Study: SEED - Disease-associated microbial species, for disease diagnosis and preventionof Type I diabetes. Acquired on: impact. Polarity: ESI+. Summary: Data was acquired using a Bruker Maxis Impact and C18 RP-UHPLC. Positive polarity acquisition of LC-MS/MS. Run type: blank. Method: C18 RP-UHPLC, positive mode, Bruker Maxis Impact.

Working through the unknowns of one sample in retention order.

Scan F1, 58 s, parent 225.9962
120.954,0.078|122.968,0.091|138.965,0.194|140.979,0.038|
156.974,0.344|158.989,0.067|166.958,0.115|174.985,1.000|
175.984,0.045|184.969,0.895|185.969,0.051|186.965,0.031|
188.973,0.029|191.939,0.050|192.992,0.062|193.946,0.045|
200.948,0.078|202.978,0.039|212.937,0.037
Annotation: Reads as inorganic or metal-containing ion. (p = 0.80)

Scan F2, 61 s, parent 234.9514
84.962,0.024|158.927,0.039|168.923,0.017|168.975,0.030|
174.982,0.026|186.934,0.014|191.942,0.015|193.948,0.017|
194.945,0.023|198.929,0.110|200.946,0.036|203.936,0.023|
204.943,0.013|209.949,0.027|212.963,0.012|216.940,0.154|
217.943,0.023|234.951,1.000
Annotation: Reads as inorganic or metal-containing ion. (p = 0.80)

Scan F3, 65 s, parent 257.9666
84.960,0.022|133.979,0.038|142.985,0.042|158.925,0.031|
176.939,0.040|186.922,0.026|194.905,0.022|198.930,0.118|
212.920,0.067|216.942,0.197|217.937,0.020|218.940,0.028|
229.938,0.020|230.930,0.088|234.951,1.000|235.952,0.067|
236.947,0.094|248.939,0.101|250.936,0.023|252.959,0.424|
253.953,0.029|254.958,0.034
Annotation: Reads as inorganic or metal-containing ion. (p = 0.80)

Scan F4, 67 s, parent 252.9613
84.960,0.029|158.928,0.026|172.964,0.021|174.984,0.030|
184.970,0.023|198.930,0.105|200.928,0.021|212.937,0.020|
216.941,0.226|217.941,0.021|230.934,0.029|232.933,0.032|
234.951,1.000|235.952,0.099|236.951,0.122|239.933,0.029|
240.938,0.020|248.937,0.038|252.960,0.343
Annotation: Reads as inorganic or metal-containing ion. (p = 0.80)

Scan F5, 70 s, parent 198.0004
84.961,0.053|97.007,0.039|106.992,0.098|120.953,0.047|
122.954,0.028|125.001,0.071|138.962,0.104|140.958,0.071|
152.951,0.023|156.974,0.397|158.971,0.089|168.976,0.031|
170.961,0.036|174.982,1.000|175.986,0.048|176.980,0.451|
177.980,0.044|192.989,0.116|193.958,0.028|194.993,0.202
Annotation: Reads as inorganic or metal-containing ion. (p = 0.80)

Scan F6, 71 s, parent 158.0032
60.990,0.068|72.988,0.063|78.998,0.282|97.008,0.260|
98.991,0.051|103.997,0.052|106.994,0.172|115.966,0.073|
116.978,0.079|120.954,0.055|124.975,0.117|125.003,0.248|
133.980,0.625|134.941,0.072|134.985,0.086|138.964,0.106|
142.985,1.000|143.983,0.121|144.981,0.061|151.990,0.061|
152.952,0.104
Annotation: Reads as inorganic or metal-containing ion. (p = 0.80)

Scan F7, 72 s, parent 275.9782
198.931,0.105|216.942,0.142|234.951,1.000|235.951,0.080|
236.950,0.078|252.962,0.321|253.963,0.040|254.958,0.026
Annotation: Reads as inorganic or metal-containing ion. (p = 0.80)

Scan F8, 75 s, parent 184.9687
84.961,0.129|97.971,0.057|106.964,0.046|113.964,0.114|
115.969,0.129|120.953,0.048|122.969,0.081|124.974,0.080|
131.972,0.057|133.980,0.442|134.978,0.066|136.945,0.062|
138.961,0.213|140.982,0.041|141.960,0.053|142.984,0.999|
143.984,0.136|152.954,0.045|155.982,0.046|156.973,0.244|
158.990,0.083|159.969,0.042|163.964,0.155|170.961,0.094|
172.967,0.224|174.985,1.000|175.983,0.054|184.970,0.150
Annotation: Reads as inorganic or metal-containing ion. (p = 0.80)

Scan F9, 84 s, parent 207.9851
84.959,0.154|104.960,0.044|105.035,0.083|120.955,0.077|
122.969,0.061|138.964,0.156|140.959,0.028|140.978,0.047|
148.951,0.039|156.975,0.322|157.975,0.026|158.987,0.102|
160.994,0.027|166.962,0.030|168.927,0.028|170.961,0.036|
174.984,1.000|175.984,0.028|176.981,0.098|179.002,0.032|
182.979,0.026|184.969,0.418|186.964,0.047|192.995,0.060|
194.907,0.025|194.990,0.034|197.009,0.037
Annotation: Reads as inorganic or metal-containing ion. (p = 0.80)

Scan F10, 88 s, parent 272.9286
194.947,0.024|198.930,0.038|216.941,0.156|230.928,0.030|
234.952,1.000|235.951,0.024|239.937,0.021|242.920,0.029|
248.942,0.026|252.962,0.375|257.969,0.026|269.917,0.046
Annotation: Reads as inorganic or metal-containing ion. (p = 0.80)

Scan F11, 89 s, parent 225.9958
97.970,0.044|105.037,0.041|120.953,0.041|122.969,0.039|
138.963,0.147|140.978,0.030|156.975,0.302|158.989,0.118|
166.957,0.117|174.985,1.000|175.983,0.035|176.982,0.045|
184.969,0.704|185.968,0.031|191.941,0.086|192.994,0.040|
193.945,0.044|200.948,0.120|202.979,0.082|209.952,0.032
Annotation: Reads as inorganic or metal-containing ion. (p = 0.80)

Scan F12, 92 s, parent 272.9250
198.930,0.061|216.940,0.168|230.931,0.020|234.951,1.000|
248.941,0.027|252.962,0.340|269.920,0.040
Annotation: Reads as inorganic or metal-containing ion. (p = 0.80)

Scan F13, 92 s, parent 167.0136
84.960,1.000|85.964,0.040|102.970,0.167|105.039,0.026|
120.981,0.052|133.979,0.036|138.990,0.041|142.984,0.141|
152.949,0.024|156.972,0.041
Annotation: Reads as inorganic or metal-containing ion. (p = 0.80)

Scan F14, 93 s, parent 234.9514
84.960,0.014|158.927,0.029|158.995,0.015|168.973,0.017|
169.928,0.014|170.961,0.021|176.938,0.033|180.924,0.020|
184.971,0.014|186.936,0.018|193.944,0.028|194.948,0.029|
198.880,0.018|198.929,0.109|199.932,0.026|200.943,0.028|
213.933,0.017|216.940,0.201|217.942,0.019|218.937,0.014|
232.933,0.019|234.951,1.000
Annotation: Reads as inorganic or metal-containing ion. (p = 0.80)

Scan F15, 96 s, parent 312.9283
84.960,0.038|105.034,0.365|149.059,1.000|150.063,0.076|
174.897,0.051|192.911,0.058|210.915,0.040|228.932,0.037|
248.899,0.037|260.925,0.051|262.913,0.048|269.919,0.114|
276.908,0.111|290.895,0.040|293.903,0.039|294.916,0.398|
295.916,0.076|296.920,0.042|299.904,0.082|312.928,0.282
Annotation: Precursor loses H2O to 294.916, 2 H2O to 276.908.

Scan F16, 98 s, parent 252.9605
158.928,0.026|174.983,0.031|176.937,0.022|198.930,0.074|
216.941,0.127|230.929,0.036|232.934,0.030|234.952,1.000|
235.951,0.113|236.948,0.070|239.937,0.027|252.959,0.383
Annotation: Reads as inorganic or metal-containing ion. (p = 0.80)

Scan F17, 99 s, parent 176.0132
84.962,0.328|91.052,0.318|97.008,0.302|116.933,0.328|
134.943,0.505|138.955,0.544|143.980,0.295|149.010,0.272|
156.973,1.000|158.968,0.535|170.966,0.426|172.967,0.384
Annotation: Reads as inorganic or metal-containing ion. This scan alone may not settle the call. (p = 0.74)

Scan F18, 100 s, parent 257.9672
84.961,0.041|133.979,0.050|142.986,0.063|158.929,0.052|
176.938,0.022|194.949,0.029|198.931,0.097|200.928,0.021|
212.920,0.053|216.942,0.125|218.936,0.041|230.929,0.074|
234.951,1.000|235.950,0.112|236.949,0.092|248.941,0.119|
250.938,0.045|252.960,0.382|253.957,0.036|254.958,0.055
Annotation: Reads as inorganic or metal-containing ion. (p = 0.80)

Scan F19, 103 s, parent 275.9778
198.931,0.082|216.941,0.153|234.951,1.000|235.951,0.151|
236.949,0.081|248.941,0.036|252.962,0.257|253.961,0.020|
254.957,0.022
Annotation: Reads as inorganic or metal-containing ion. (p = 0.80)
